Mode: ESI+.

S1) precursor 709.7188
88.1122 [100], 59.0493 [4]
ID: By mass alone: 88.1122 C5H14N+. Ranked ion formulas (unconfirmed): C45H93N2O3+ (54% of fragment height).

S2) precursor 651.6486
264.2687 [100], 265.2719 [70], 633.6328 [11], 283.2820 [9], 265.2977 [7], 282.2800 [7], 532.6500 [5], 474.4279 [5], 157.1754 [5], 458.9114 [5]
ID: Tentatively the lipid Cer 42:1;O2 (C42H83NO3, [M+H]+). What was isolated is the M+1 isotope of that ion. (p = 0.55).

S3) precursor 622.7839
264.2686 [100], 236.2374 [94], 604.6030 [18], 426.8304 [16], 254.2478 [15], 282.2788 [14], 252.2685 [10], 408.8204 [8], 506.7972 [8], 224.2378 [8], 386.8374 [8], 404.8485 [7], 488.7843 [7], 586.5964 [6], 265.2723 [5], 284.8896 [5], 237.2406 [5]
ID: Likely inorganic or metal-containing ion. A better scan would help confirm this. (p = 0.78).

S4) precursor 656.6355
290.2844 [100] C20H36N+, 383.3117 [9], 262.2544 [8] C18H32N+, 109.1012 [8] C8H13+, 439.3782 [8], 349.8389 [7], 411.3469 [7], 71.0854 [7] C5H11+, 289.0679 [7], 273.2540 [7], 70.8813 [6], 72.9780 [6], 95.9501 [6], 55.9311 [6], 57.0704 [5] C4H9+, 65.0235 [5]
ID: Tentatively the lipid Cer 44:3;O2 (C44H83NO3, [M+H-H2O]+). (p = 0.60).

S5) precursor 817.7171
184.0734 [100] C5H15NO4P+
ID: Ion C47H98N2O6P+, likely [M+H]+ of C47H97N2O6P; structure open. Class: Sphingolipids. (p = 0.89).

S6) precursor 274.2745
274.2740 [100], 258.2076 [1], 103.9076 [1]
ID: Ion formula probably C16H36NO2+. A better scan would help confirm this.

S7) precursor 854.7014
184.0735 [100] C5H15NO4P+
ID: Ion C50H97NO7P+, likely [M+H]+ of C50H96NO7P; structure open. (p = 0.81).

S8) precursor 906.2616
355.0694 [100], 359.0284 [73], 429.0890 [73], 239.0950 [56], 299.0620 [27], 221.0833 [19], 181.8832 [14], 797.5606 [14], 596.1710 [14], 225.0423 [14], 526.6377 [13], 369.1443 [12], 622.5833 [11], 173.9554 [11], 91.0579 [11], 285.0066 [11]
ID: Likely siloxane background ion. (p = 0.95).

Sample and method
Species: Homo sapiens
Instrument: Thermo Q Exactive Orbitrap
Sample: strain: LNCaP AI; method: positive polarity, reversed-phase C18; extract: butanol-methanol (1:1); material: LNCaP AI cells; chromatography: Reversed phase; Acquity CSH C18 (100 x 2.1mm, 1.7um)
Data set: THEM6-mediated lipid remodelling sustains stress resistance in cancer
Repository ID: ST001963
